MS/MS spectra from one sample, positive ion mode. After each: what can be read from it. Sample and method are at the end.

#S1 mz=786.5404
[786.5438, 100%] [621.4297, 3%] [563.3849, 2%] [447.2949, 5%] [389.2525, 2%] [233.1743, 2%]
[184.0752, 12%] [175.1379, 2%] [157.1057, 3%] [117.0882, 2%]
Best ion formula, uncertain: C46H77NO7P+. A better scan would help confirm this. Confidence 0.63. tR 10.1 min.
Peak assignments: 786.5438 = precursor; 563.3849 = C33H56O5P+; 233.1743 = C12H25O4+; 184.0752 = C12H10NO+

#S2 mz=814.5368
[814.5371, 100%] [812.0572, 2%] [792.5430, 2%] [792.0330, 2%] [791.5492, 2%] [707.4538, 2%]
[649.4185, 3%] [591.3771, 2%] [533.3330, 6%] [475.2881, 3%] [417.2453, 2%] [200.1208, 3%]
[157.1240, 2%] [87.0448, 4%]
Ion formula C47H77NO8P+; adduct and structure open. A better scan would help confirm this. tR 10.6 min.

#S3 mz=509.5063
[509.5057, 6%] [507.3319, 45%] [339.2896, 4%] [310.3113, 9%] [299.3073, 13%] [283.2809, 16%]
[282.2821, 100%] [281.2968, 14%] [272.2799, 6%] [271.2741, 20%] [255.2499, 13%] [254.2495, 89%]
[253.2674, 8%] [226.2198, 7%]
Ion formula C32H65N2O2+; adduct and structure open. A better scan would help confirm this. Some main peaks are unassigned, so the spectrum may be mixed. tR 11.2 min.

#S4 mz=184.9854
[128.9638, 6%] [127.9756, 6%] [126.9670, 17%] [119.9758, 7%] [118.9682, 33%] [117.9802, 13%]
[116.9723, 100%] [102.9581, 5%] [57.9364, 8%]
Reads as inorganic or metal-containing ion. Confidence 0.80. tR 11.6 min.

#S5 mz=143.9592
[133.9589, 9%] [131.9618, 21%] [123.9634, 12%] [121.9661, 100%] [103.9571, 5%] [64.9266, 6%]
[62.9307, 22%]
Reads as inorganic or metal-containing ion. Confidence 0.80. tR 12.2 min.

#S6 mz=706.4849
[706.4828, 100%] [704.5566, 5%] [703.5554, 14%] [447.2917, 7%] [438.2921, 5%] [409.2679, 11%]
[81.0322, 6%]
Best ion formula, uncertain: C40H69NO7P+. A better scan would help confirm this. tR 12.3 min.

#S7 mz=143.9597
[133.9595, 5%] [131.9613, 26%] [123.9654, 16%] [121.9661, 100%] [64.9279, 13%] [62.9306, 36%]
Reads as inorganic or metal-containing ion. Confidence 0.80. tR 13.1 min.

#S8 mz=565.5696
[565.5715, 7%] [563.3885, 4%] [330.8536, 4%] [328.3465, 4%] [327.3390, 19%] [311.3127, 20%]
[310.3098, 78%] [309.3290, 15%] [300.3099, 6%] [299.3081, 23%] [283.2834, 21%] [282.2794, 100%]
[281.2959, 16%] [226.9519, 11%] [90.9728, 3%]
[M+H]+ of C36H72N2O2; a weak lead is N-[2-(hexadecanoylamino)ethyl]octadecanamide, CCCCCCCCCCCCCCCCCC(=O)NCCNC(=O)CCCCCCCCCCCCCCC or something close to it. A better scan would help confirm this. Confidence 0.70. tR 13.1 min.
Ranked candidates for C36H72N2O2 [M+H]+: N-[2-(hexadecanoylamino)ethyl]octadecanamide, CCCCCCCCCCCCCCCCCC(=O)NCCNC(=O)CCCCCCCCCCCCCCC 0.70; not listed 0.30
Peak assignments: 565.5715 = precursor; 310.3098 = C20H40NO+; 282.2794 = C18H36NO+; 281.2959 = C18H37N2+

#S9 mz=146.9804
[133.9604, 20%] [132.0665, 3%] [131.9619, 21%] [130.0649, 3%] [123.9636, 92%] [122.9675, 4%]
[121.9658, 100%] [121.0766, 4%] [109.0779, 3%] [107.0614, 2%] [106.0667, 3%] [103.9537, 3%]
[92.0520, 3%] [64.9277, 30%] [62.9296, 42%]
Reads as inorganic or metal-containing ion. Confidence 0.80. tR 13.1 min.

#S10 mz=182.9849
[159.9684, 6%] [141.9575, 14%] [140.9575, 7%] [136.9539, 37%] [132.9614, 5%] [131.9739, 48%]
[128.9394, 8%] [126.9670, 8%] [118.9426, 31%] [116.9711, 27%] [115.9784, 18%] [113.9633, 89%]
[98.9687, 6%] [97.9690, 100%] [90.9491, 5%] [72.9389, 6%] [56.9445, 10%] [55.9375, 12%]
Reads as inorganic or metal-containing ion. Confidence 0.80. tR 13.4 min.

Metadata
Source given for the study: food metagenome
Mass spectrometer: maXis
Sample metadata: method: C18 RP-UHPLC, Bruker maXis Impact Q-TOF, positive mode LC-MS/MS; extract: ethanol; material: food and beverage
Study: Global Foodomics dataset 3500
Keywords: food
Repository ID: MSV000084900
